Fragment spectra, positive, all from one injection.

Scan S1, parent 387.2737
strong (>30%): 205.1300 [C10H18N2NaO+]
medium (5-30%): 102.0884 145.0482 [C5H6N4Na+] 178.1205 202.1188 [C11H17NNaO+] 206.1343 207.1218 236.1715 [C11H23N3NaO+] 241.1432 246.1449 [C13H21NNaO2+]
Annotation?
Composition C20H36N4NaO2+; not identified further. This scan alone may not settle the call. (p = 0.96). Retention time: 4.0 min.

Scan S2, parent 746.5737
strong (>30%): 184.0721
medium (5-30%): 83.0816 111.1148 185.0741 247.2433 [C18H31+] 267.2667 [C18H35O+] 603.5338 [C39H71O4+] 604.5386 605.5521 [C39H73O4+] 606.5555
Which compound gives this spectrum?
Ion formula probably C41H81NO8P+. (p = 0.74). Retention time: 8.1 min.

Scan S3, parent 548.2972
strong (>30%): 207.9967 [C3H8NNaO6P+] 341.3024 [C21H41O3+] 461.2628
medium (5-30%): 86.0983 120.9635 184.0700 191.0810 247.2089 271.1595 443.2395
Annotation?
Tentatively the lipid LPS 18:0 (C24H48NO9P, [M+Na]+). (p = 0.57). Retention time: 7.3 min.

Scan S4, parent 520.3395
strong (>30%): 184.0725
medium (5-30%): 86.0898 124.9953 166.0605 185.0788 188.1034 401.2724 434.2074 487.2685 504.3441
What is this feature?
Ion formula probably C26H51NO7P+. Retention time: 6.5 min.

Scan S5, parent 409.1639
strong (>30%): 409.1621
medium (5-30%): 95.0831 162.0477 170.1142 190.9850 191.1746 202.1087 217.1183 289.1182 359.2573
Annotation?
Ion formula probably C22H26NaO6+. This scan alone may not settle the call. Retention time: 5.6 min.

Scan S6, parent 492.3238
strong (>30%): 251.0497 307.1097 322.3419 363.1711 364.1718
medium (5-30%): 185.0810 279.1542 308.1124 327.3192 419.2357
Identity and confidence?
Ion formula probably C28H47NO4P+. Another ion of the same compound would help confirm this. Retention time: 8.3 min.

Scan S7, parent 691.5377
strong (>30%): 184.0727 550.5201 [C35H68NO3+] 552.5370
medium (5-30%): 86.0926 549.4856 551.5179 553.5366
weak (<5%): 217.0939 [C5H18N2O5P+] 550.6148 554.5436
Which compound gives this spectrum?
Ion formula probably C37H76N2O7P+. (p = 0.54). Retention time: 8.5 min.

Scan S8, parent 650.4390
strong (>30%): 184.0737
medium (5-30%): 137.0689 175.1156 264.2733 274.0909 376.2581 [C19H39NO4P+] 489.3152 [C22H50O9P+] 509.4683 647.3386 650.4421 [C33H65NO9P+ (precursor)]
Which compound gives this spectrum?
Probably PC 25:1;O, C33H64NO9P, as [M+H]+. (p = 0.74). Retention time: 7.8 min.

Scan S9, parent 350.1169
strong (>30%): 106.0631 114.0358 [C5H8NS+] 160.0409 [C6H10NO2S+]
medium (5-30%): 106.0946 128.0514 [C6H10NS+] 130.0647 [C9H8N+] 146.0602 [C9H8NO+] 201.0667 [C11H9N2O2+] 255.1070 305.0965 [C15H17N2O3S+ loss of CH3NO]
Identity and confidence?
Tentatively Ampicillin, CC1(C)SC2C(NC(=O)C(N)c3ccccc3)C(=O)N2C1C(=O)O or a related isomer (C16H19N3O4S, [M+H]+). (p = 0.56). Retention time: 4.4 min.
Candidates for C16H19N3O4S [M+H]+, with the chance of each: 0.56 Ampicillin, CC1(C)SC2C(NC(=O)C(N)c3ccccc3)C(=O)N2C1C(=O)O | 0.14 Penicillin T, CC1(C)SC2C(NC(=O)Cc3ccc(N)cc3)C(=O)N2C1C(=O)O | 0.05 CC1(C)SC2C(NC(=O)Cc3ccccc3N)C(=O)N2C1C(=O)O | 0.25 not listed

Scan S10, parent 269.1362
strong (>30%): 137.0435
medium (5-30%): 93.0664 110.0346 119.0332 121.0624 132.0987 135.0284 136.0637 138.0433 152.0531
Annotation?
Ion formula probably C10H17N6O3+. Another ion of the same compound would help confirm this. Much of the strong signal is not assigned to this ion. Retention time: 0.4 min.

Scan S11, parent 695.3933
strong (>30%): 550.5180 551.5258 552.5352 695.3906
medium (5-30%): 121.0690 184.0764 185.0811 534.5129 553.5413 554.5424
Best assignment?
Ion formula probably C39H60KO8+. Another ion of the same compound would help confirm this. Much of the strong signal is not assigned to this ion. Retention time: 8.5 min.

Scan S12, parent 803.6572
strong (>30%): 184.0723
medium (5-30%): 98.9836 [H4O4P+] 124.9963 [C4HN2O3+] 146.9840 [C4H4O4P+] 164.0097 [C4H7NO4P+] 208.0041 599.5129 [C36H72O4P+] 625.5299 659.6043 662.6100
Which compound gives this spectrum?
Ion formula probably C45H92N2O7P+. Retention time: 7.9 min.

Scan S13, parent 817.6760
strong (>30%): 184.0734
medium (5-30%): 126.0536 [C6H8NO2+] 216.1002 320.9670 339.0078 475.2153 488.9369 498.2596 518.9745 817.6693 [C46H94N2O7P+ (precursor)]
Best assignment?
Probably PC O-38:2, C46H90NO7P, as [M+NH4]+. This scan alone may not settle the call. (p = 0.70). Retention time: 6.7 min.

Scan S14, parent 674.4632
strong (>30%): 267.1228 [C14H19O5+] 323.1854 [C18H27O5+] 415.1768 433.1892 471.2407
medium (5-30%): 324.1890 379.2494 416.1798 489.2506 [C27H37O8+] 527.3003
Which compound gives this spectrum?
[M+NH4]+ of C39H60O8, probably CC(C)(C)c1cc(CCC(=O)OCC(CO)(CO)COC(=O)CCc2cc(C(C)(C)C)c(O)c(C(C)(C)C)c2)cc(C(C)(C)C)c1O. (p = 0.78). Retention time: 8.5 min.
Candidates for C39H60O8 [M+NH4]+, with the chance of each: 0.78 CC(C)(C)c1cc(CCC(=O)OCC(CO)(CO)COC(=O)CCc2cc(C(C)(C)C)c(O)c(C(C)(C)C)c2)cc(C(C)(C)C)c1O | 0.22 not listed

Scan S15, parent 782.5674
strong (>30%): 184.0730
medium (5-30%): 146.9803 185.0801 [C9H13O4+] 599.5021 [C39H67O4+] 600.5038 723.5002 724.4880 [C40H71NO8P+ loss of C4H10] 782.5657 [C44H81NO8P+ (precursor)]
weak (<5%): 601.5023 780.5500
Annotation?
Tentatively the lipid PC 36:4 (C44H80NO8P, [M+H]+). (p = 0.65). Retention time: 7.8 min.

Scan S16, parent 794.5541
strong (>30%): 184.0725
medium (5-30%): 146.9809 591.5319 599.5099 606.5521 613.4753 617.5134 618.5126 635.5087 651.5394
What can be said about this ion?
No confident formula. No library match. Retention time: 8.6 min.

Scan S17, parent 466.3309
strong (>30%): 294.3171 [C20H40N+]
medium (5-30%): 99.9452 155.0089 [C3H8O5P+] 273.1734 295.3185 296.3146 312.3293 312.3750 392.3002 464.3070
What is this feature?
Ion formula probably C23H49NO6P+. (p = 0.81). Retention time: 7.6 min.

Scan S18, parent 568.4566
strong (>30%): 311.2939 [C20H39O2+] 368.3521 [C23H46NO2+] 369.3601 383.3498 [C24H47O3+]
medium (5-30%): 101.0573 102.0884 211.0746 [C14H11O2+] 384.3527 394.3675 [C25H48NO2+] 449.4199
What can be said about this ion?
Ion formula probably C33H62NO6+. (p = 0.54). Retention time: 8.4 min.

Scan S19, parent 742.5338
strong (>30%): 184.0726 603.5346 [C39H71O4+]
medium (5-30%): 109.0997 [C8H13+] 155.0023 308.2900 477.2923 [C24H46O7P+] 600.5003 601.5165 [C39H69O4+] 604.5391 605.5532 [C39H73O4+]
What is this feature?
Ion formula probably C41H77NO8P+. Likely class: Glycerophospholipids. (p = 0.81). Retention time: 8.1 min.

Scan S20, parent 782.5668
strong (>30%): 184.0732
medium (5-30%): 59.0573 86.0943 104.1035 158.0169 439.7757 518.3187 [C26H49NO7P+] 578.5286 723.4896 [C41H72O8P+ loss of C3H9N] 782.5599 [C44H81NO8P+ (precursor)]
What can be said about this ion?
Ion C44H81NO8P+, likely [M+H]+ of C44H80NO8P; structure open. Likely class: Glycerophospholipids. (p = 0.75). Retention time: 6.8 min.

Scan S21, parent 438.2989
strong (>30%): 266.2838 [C18H36N+]
medium (5-30%): 154.9365 231.0458 283.7983 284.2953 [C18H38NO+] 295.2024 [C14H32O4P+] 298.1023 335.2092 364.2612 [C18H39NO4P+ loss of C3H6O2] 438.2954 [C21H45NO6P+ (precursor)]
Best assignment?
Composition C21H45NO6P+; not identified further. This scan alone may not settle the call. (p = 0.94). Retention time: 6.9 min.

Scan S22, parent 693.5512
strong (>30%): 184.0723 550.5187 [C35H68NO3+] 552.5336 [C35H70NO3+] 553.5384
medium (5-30%): 185.0738 186.0721 266.2855 [C18H36N+] 326.3050 [C20H40NO2+] 551.5207 691.4957
Annotation?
Composition C37H78N2O7P+; not identified further. Likely class: Organic phosphoric acids and derivatives. This scan alone may not settle the call. (p = 0.92). Retention time: 8.7 min.

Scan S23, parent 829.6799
strong (>30%): 184.0737
medium (5-30%): 124.0378 [C6H6NO2+] 149.1298 185.0782 251.0972 292.3035 645.4745 648.6249 [C42H82NO3+] 690.6491 [C41H89NO4P+] 756.5496
What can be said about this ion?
Ion formula probably C47H94N2O7P+. (p = 0.74). Retention time: 7.7 min.

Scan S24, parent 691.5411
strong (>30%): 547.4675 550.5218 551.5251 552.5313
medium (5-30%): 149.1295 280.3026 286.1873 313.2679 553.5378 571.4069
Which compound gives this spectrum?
Precursor loses C2H8NO4P to 550.5218. No confident formula. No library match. Retention time: 8.0 min.

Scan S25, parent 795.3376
strong (>30%): 409.1662 410.1644
medium (5-30%): 140.9972 191.0291 [C8H8NaO4+] 411.1668 533.9251 549.0831 553.7883 560.1684 637.9827
Best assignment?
Ion formula probably C44H52NaO12+. Another ion of the same compound would help confirm this. (p = 0.68). Retention time: 5.6 min.

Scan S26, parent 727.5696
strong (>30%): 184.0733
medium (5-30%): 86.0960 [C5H12N+] 264.2614 337.2732 340.3250 543.4940 544.4996 544.5328 587.5530 605.5544
What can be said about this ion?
Tentatively the lipid SM 36:3;O2 (C41H79N2O6P, [M+H]+). (p = 0.57). Retention time: 8.8 min.

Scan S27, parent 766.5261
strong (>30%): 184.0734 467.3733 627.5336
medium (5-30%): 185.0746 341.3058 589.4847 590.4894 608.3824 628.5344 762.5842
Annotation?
Precursor loses C6H8O6 to 590.4894. No confident formula. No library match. Retention time: 7.8 min.

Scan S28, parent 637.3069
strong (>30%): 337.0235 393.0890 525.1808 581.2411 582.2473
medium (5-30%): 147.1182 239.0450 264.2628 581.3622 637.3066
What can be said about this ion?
Precursor loses C4H8 to 581.2411. No confident formula. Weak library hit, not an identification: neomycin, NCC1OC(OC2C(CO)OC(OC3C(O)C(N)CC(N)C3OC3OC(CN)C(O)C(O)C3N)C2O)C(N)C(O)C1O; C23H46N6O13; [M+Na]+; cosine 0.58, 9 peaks. Retention time: 8.7 min.

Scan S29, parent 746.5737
strong (>30%): 184.0718 603.5270
medium (5-30%): 121.1033 186.0864 209.1149 [C12H17O3+] 530.3293 604.5320 605.5424 606.5504 619.8762
Best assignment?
Ion formula probably C41H81NO8P+. (p = 0.57). Retention time: 7.3 min.

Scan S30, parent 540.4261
strong (>30%): 283.2628 [C18H35O2+] 340.3204 [C21H42NO2+] 540.4265 [C31H58NO6+ (precursor)]
medium (5-30%): 123.1148 184.0740 284.2652 300.2985 340.3686 341.3243 366.3416
Which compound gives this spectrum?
Ion formula probably C31H58NO6+. This scan alone may not settle the call. (p = 0.82). Retention time: 7.8 min.

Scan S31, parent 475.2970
strong (>30%): 251.0455 [C12H12O4P+] 307.1095 [C16H20O4P+] 363.1720 [C20H28O4P+]
medium (5-30%): 174.1462 177.9601 252.0525 280.0432 308.1119 363.2107 364.1797
What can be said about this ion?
Ion formula probably C28H44O4P+. (p = 0.61). Retention time: 8.3 min.
Candidates for C28H43O4P [M+H]+, with the chance of each: 0.29 CC(C)(C)CC(C)(C)c1ccc(OP(=O)(O)Oc2ccc(C(C)(C)CC(C)(C)C)cc2)cc1 | 0.08 bis(2,4-ditert-butylphenyl) hydrogen phosphate, CC(C)(C)c1ccc(OP(=O)(O)Oc2ccc(C(C)(C)C)cc2C(C)(C)C)c(C(C)(C)C)c1 | 0.06 bis(4-octylphenyl) hydrogen phosphate, CCCCCCCCc1ccc(OP(=O)(O)Oc2ccc(CCCCCCCC)cc2)cc1 | 0.57 not listed

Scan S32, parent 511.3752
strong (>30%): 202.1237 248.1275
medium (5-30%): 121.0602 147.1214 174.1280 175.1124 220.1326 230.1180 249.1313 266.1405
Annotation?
Fragments with one fitting formula: 174.1280 C12H16N+. No confident formula. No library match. Retention time: 8.9 min.

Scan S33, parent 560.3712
strong (>30%): 195.0018 [C3H9NaO6P+] 517.3257 [C25H51NaO7P+ loss of C2H5N]
medium (5-30%): 164.0110 369.3118 398.3676 499.3154 [C25H49NaO6P+ loss of C2H7NO] 500.3185 518.3303 558.0257 560.3687 [C27H56NNaO7P+ (precursor)]
What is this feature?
Tentatively the lipid LPE 22:0 (C27H56NO7P, [M+Na]+). (p = 0.57). Retention time: 8.9 min.

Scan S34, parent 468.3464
strong (>30%): 294.3165 [C20H40N+]
medium (5-30%): 89.0581 98.9810 133.0864 155.0119 184.0764 295.3195 296.3167 312.3299 313.3321
Annotation?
Tentatively the lipid LPE O-18:0 (C23H50NO6P, [M+H]+). This scan alone may not settle the call. (p = 0.53). Retention time: 7.6 min.

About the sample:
Species named by the depositors: Homo sapiens
MS platform: maXis
Preparation in this study: Sputum-derived communities cultured in tubes, sectioned by depth, extracted with solvent; LC-MS/MS on a Bruker maXis.
This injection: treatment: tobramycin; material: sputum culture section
Data set: 3D WinCF Tubes
